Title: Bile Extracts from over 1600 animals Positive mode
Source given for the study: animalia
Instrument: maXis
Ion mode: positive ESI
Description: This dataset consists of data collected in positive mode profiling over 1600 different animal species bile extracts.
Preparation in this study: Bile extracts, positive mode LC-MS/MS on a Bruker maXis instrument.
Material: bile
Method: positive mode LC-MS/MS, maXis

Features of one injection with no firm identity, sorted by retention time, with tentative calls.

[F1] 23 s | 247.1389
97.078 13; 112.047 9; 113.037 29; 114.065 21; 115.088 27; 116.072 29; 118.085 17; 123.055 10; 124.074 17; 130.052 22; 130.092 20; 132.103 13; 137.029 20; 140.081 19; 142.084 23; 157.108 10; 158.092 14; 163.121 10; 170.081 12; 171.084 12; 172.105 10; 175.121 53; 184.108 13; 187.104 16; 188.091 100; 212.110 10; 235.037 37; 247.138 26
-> Tentative composition C9H19N4O4+. (p = 0.54).
Ranked candidates for C9H18N4O4 [M+H]+: Octopine, CC(NC(CCCNC(=N)N)C(=O)O)C(=O)O 21%; 5-carbamimidamido-2-(2-carboxyethylamino)pentanoic acid, N=C(N)NCCCC(NCCC(=O)O)C(=O)O 7%; none of these 72%
Peaks: 118.085 = C5H12NO2+; 123.055 = C6H7N2O+; 124.074 = C5H8N4+•; 130.052 = C8H6N2+•; 132.103 = C6H14NO2+; 140.081 = C6H10N3O+; 157.108 = C6H13N4O+ (loss of C3H6O3); 158.092 = C6H12N3O2+ (loss of C3H7NO2); 170.081 = C8H12NO3+ (loss of CH7N3O); 184.108 = C8H14N3O2+ (loss of CH5NO2); 188.091 = C8H14NO4+ (loss of CH5N3); 247.138 = precursor

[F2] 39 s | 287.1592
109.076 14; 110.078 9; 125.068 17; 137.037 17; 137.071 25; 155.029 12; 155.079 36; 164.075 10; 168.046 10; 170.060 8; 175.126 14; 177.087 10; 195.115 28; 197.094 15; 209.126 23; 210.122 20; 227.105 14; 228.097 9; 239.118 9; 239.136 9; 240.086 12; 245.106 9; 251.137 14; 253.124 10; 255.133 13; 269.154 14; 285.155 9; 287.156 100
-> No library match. No formula scored well. Neutral losses: CH4O to 255.133, 2 H2O to 251.137. Small ions: 109.076 C6H9N2+.

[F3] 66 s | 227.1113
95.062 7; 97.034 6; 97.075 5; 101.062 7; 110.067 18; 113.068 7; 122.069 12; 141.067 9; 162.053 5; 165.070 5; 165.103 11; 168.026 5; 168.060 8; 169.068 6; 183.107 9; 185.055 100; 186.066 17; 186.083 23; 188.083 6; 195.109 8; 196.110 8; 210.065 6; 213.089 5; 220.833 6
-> Tentative composition C9H15N4O3+. This scan alone may not settle the call. Some main peaks are unassigned, so the spectrum may be mixed.
